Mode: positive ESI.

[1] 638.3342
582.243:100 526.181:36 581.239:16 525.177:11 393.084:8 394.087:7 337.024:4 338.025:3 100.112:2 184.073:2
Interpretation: Best ion formula, uncertain: C33H54NO7P2+. This ion alone may not settle the call. Some main peaks are unassigned, so the spectrum may be mixed. RT = 30.3 min

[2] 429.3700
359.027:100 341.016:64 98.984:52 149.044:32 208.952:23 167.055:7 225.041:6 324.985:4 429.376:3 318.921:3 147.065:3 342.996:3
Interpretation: Likely siloxane background ion. RT = 28.6 min

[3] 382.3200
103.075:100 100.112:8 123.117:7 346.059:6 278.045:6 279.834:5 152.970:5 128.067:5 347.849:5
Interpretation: Low-mass fragments fit 123.117 C9H15+, 103.075 C5H11O2+, 100.112 C6H14N+. RT = 31.8 min

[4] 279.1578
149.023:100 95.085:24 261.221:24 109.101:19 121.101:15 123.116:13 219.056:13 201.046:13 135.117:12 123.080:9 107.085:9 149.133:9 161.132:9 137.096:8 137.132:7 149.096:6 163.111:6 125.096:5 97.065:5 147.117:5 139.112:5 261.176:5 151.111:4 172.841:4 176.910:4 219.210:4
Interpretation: Likely formula C16H22O4 ([M+H]+, ion C16H23O4+). Class: Benzene and substituted derivatives. RT = 27.7 min.
Structure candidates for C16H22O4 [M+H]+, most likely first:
  Dibutyl phthalate, CCCCOC(=O)c1ccccc1C(=O)OCCCC (0.20)
  Diisobutyl phthalate, CC(C)COC(=O)c1ccccc1C(=O)OCC(C)C (0.11)
  MEHP, CCCCC(CC)COC(=O)c1ccccc1C(=O)O (0.06)
  Octyl hydrogen phthalate, CCCCCCCCOC(=O)c1ccccc1C(=O)O (0.04)
  not listed (0.59)
Peak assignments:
  163.111: C11H15O+
  161.132: C12H17+
  151.111: C10H15O+
  149.133: C11H17+
  149.096: C10H13O+
  149.023: C8H5O3+
  147.117: C11H15+
  137.132: C10H17+
  137.096: C9H13O+
  135.117: C10H15+
  125.096: C8H13O+
  123.116: C9H15+
  123.080: C8H11O+
  121.101: C9H13+
  109.101: C8H13+
  107.085: C8H11+
  97.065: C6H9O+
  95.085: C7H11+

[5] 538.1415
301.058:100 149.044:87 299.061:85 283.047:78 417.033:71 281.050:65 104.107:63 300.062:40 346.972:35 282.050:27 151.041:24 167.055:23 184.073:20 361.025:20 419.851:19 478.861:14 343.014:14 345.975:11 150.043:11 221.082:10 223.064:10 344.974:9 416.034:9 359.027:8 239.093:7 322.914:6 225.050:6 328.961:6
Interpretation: Low-mass fragments fit 149.044 C5H9O5+, 104.107 C5H14NO+. Commonly read as 104.107 (choline), though other structures fit. RT = 31.4 min

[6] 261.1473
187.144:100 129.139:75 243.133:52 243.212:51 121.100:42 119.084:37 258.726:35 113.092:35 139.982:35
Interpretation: Best ion formula, uncertain: C16H21O3+. RT = 27.9 min

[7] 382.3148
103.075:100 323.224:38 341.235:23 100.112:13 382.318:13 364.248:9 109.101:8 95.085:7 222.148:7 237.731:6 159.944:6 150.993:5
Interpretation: Low-mass fragments fit 109.101 C8H13+, 103.075 C5H11O2+, 100.112 C6H14N+, 95.085 C7H11+. RT = 28.2 min

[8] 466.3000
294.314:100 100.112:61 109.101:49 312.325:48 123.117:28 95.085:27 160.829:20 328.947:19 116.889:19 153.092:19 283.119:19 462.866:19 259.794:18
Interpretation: Ranked ion formulas (unconfirmed): C22H44NO9+ (58% of fragment height). Low-mass fragments fit 123.117 C9H15+, 109.101 C8H13+, 100.112 C6H14N+, 95.085 C7H11+. RT = 28.2 min

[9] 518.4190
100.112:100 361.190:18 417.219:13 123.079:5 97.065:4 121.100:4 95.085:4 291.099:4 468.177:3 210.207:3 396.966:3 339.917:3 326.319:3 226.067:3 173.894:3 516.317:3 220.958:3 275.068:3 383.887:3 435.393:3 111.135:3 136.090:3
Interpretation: Ranked ion formulas (unconfirmed): C32H56NO4+ (29% of fragment height). Low-mass fragments fit 100.112 C6H14N+. RT = 31.9 min

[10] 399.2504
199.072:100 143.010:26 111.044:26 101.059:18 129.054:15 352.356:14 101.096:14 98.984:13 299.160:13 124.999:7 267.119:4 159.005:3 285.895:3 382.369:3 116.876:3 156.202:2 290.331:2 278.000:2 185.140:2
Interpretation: [M+H]+ of C18H39O7P; probably Tri(butoxyethyl)phosphate, CCCCOCCOP(=O)(OCCOCCCC)OCCOCCCC or a near isomer. Class: Organic phosphoric acids and derivatives. RT = 28.5 min.
Structure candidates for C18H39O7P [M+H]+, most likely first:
  Tri(butoxyethyl)phosphate, CCCCOCCOP(=O)(OCCOCCCC)OCCOCCCC (0.44)
  not listed (0.56)
Peak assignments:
  299.160: C12H28O6P+
  199.072: C6H16O5P+
  143.010: C2H8O5P+
  129.054: C6H9O3+
  124.999: C2H6O4P+
  111.044: C6H7O2+
  101.096: C6H13O+
  101.059: C5H9O2+
  98.984: H4O4P+

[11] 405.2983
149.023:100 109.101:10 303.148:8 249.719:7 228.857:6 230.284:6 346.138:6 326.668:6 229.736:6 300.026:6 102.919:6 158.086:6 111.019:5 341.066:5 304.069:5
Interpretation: Best ion formula, uncertain: C25H41O4+. RT = 29.2 min.
Peak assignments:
  149.023: C8H5O3+
  109.101: C8H13+

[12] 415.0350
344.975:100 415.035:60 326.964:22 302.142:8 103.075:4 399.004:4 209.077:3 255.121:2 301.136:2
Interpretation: Likely inorganic or metal-containing ion. RT = 29.2 min

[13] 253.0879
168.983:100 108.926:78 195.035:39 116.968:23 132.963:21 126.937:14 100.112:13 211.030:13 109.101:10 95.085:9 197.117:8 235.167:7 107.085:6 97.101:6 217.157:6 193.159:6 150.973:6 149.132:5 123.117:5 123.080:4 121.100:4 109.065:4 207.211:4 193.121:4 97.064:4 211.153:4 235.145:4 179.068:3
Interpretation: Low-mass fragments fit 149.132 C11H17+, 109.101 C8H13+, 107.085 C8H11+, 97.101 C7H13+, 95.085 C7H11+. RT = 31.2 min

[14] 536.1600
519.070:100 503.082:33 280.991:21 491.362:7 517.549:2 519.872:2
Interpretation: Likely siloxane background ion. A better scan would help confirm this. RT = 31.5 min

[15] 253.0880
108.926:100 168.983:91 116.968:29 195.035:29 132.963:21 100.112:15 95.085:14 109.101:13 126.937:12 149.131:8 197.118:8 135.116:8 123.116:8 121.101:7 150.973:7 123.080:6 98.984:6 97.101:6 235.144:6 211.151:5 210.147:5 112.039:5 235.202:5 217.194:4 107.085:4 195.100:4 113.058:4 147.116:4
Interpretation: Low-mass fragments fit 135.116 C10H15+, 123.116 C9H15+, 123.080 C8H11O+, 121.101 C9H13+, 109.101 C8H13+, 97.101 C7H13+, 95.085 C7H11+. RT = 29.5 min

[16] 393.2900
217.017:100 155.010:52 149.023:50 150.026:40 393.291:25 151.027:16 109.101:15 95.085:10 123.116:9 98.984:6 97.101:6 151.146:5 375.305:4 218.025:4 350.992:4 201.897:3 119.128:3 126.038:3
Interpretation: Low-mass fragments fit 123.116 C9H15+, 109.101 C8H13+, 97.101 C7H13+, 95.085 C7H11+. RT = 27.8 min

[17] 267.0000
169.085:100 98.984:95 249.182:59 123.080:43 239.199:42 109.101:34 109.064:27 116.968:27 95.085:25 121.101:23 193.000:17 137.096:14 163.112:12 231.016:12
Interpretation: Precursor loses C2H2O3 to 193.000. RT = 29.8 min

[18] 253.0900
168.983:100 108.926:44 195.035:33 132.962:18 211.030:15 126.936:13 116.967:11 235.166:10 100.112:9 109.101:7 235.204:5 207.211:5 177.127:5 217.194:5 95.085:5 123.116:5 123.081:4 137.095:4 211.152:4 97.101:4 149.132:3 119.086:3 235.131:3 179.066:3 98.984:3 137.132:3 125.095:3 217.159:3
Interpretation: Low-mass fragments fit 109.101 C8H13+. RT = 28.3 min

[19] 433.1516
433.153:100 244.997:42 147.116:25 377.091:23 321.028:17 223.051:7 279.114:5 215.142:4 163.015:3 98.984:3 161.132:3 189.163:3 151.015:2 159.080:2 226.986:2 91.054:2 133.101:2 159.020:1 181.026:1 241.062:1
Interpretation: Ranked ion formulas (unconfirmed): C19H31O7P2+ (100% of fragment height). Precursor loses C4H8 to 377.091. Low-mass fragments fit 161.132 C12H17+, 147.116 C11H15+. RT = 30.7 min

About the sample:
Organism: Mus musculus
MS platform: LTQ Orbitrap Velos
Treatment: mock infection (PBS)
Method: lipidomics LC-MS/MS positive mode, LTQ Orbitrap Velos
Material: lung
Time: 4 days
Data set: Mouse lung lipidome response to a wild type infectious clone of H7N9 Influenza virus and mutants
